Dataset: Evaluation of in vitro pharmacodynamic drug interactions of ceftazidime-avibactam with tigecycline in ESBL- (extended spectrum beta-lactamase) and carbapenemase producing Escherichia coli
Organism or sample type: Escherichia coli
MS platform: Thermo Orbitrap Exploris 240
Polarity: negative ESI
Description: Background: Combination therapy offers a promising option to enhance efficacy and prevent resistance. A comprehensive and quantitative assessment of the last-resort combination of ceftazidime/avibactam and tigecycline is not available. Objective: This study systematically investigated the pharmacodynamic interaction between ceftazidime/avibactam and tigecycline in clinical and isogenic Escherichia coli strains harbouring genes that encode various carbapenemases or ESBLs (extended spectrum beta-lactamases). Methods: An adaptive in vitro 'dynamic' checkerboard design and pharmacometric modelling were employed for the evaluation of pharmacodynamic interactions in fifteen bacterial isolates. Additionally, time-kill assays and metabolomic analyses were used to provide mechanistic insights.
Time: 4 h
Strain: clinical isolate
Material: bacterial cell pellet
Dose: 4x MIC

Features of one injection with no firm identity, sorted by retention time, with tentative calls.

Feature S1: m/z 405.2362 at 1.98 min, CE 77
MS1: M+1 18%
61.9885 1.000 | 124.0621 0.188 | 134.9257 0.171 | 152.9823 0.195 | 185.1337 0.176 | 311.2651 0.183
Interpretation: Tentative formulas, best first: C17H33N4O7- (59% of fragment height). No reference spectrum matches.

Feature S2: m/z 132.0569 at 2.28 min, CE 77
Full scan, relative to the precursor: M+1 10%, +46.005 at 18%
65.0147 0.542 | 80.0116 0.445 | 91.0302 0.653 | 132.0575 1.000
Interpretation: Ion C7H6N3-, likely [M-H]- of C7H7N3; structure open.
Annotated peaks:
  132.0575 = C7H6N3- (precursor)
  91.0302 = C5H3N2-
  65.0147 = C3HN2-

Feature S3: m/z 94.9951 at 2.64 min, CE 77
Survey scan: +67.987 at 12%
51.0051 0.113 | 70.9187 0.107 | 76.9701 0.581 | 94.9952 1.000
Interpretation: Ion C2HF2O2-, likely [M-H]- of C2H2F2O2; structure open.

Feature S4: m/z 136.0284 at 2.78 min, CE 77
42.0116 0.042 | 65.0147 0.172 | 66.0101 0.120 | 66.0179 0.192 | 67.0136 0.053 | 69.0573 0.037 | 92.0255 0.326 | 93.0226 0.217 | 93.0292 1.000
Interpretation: No confident formula. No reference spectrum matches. The spectrum may be mixed.

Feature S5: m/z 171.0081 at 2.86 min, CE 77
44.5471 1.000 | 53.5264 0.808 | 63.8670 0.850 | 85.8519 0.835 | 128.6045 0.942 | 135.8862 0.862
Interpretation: Composition C5H4ClN4O-; not identified further. Another ion of the same compound would help confirm this. Much of the strong signal is not assigned to this ion. The spectrum may be mixed.

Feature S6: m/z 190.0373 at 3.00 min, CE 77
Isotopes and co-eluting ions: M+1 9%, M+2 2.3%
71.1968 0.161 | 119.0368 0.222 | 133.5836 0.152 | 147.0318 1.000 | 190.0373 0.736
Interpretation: Ion C7H4N5O2-, likely [M-H]- of C7H5N5O2; structure open.
Structure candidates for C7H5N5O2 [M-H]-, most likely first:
  2-amino-4-oxo-1H-pteridine-6-carbaldehyde, Nc1nc(=O)c2nc(C=O)cnc2[nH]1: 22%
  none of these: 78%
Annotated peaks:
  190.0373 = C7H4N5O2- (precursor)
  119.0368 = C5H3N4-

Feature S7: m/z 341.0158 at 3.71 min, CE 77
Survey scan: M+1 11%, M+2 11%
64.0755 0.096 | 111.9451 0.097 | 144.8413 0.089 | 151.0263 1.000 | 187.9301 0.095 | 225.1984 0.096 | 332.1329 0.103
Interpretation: Tentative formulas, best first: C14H13O6S2- (46% of fragment height). The first would be C14H14O6S2 as [M-H]-. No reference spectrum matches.

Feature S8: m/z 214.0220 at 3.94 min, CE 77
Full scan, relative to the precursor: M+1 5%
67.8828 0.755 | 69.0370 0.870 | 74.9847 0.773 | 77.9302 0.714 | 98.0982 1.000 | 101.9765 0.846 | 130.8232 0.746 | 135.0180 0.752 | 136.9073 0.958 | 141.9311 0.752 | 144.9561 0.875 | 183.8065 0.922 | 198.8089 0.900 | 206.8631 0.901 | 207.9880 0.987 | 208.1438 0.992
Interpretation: Reads as inorganic or metal-containing ion.

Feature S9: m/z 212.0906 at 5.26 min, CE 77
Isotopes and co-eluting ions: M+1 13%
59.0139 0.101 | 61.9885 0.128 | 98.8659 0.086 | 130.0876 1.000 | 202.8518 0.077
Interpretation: No confident formula. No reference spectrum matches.

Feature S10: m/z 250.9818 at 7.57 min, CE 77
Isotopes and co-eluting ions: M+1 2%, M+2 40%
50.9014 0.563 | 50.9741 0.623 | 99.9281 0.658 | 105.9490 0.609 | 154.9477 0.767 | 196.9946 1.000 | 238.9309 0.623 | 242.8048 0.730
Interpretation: Reads as inorganic or metal-containing ion.

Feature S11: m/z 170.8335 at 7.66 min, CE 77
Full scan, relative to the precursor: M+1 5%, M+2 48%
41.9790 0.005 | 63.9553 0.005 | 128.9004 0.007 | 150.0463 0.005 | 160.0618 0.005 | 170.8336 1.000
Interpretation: Reads as inorganic or metal-containing ion.

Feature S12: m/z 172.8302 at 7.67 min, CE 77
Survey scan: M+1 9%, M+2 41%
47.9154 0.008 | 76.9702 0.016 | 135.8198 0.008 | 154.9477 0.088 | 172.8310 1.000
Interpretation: Reads as inorganic or metal-containing ion.

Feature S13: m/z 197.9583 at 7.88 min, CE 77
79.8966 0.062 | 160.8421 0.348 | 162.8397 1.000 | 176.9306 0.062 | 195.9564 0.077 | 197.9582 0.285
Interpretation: Reads as inorganic or metal-containing ion. The spectrum may be mixed.

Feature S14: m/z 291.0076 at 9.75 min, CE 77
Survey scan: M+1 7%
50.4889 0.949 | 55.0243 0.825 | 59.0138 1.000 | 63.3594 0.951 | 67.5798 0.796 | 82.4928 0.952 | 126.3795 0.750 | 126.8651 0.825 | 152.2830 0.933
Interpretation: Composition C7H14Cl2N2O4P-; not identified further. Much of the strong signal is not assigned to this ion.

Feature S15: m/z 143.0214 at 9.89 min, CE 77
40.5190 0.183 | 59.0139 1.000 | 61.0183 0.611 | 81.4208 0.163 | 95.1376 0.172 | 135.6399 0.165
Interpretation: Ion formula probably C3H3N4O3-.
